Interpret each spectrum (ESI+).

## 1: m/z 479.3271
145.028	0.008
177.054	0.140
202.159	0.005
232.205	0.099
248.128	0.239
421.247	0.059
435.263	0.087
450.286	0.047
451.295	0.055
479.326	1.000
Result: Best ion formula, uncertain: C30H43N2O3+. Another ion of the same compound would help confirm this. (p = 0.79). RT 6.3 min.
Annotated peaks: 479.326: precursor | 451.295: C28H39N2O3+ | 450.286: C28H38N2O3+• | 435.263: C27H35N2O3+ | 421.247: C26H33N2O3+ | 248.128: C14H18NO3+ | 232.205: C16H26N+

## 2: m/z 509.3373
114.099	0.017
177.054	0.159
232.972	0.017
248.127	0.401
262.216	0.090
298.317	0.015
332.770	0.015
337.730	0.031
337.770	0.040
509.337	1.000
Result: Tentative formulas, best first: C31H45N2O4+, score 0.48. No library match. RT 6.2 min.

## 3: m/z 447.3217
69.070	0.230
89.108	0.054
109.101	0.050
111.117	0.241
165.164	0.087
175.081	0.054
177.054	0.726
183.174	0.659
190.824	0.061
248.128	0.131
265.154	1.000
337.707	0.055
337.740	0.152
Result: Best ion formula, uncertain: C26H43N2O4+. (p = 0.80). RT 6.3 min.
Annotated peaks: 265.154: C14H21N2O3+ | 248.128: C14H18NO3+ | 183.174: C12H23O+ | 165.164: C12H21+ | 111.117: C8H15+ | 109.101: C8H13+ | 89.108: C4H13N2+ | 69.070: C5H9+

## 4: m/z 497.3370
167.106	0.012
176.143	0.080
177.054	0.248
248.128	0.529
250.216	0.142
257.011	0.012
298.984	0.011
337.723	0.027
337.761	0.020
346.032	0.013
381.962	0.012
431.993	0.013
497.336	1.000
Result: Best ion formula, uncertain: C30H45N2O4+. (p = 0.84). RT 6.3 min.
Annotated peaks: 497.336: precursor | 250.216: C16H28NO+ | 248.128: C14H18NO3+ | 176.143: C12H18N+

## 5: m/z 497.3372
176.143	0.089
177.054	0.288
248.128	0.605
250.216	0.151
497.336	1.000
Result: Best ion formula, uncertain: C30H45N2O4+. (p = 0.84). RT 6.3 min.
Annotated peaks: 497.336: precursor | 250.216: C16H28NO+ | 248.128: C14H18NO3+ | 176.143: C12H18N+

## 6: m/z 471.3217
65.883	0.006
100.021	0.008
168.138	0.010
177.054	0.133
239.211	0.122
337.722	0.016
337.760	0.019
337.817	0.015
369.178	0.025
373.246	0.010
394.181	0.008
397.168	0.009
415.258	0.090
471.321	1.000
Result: C28H43N2O4+; most likely C28H42N2O4 as [M+H]+. No structure assigned. (p = 0.72). RT 6.3 min.
Annotated peaks: 471.321: precursor | 415.258: C24H35N2O4+ | 239.211: C14H27N2O+ | 168.138: C10H18NO+

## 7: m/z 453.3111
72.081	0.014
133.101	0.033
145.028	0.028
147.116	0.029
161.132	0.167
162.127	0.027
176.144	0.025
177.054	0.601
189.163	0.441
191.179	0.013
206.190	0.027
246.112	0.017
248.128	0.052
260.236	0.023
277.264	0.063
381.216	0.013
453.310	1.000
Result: C28H41N2O3+; most likely C28H40N2O3 as [M+H]+. No structure assigned. (p = 0.86). RT 6.3 min.
Annotated peaks: 453.310: precursor | 277.264: C18H33N2+ | 248.128: C14H18NO3+ | 206.190: C14H24N+ | 189.163: C14H21+ | 176.144: C12H18N+ | 162.127: C11H16N+ | 161.132: C12H17+ | 147.116: C11H15+ | 145.028: C9H5O2+ | 133.101: C10H13+

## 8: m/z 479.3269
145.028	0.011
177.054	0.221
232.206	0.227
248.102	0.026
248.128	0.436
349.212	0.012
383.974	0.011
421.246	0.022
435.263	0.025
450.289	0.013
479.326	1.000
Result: Best ion formula, uncertain: C30H43N2O3+. Another ion of the same compound would help confirm this. (p = 0.79). RT 6.3 min.
Annotated peaks: 479.326: precursor | 435.263: C27H35N2O3+ | 248.128: C14H18NO3+ | 232.206: C16H26N+

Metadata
Organism or sample type: Nandina domestica
Instrument: Orbitrap Fusion
Material: stem
Setting: botanical garden, adult live plants
Title: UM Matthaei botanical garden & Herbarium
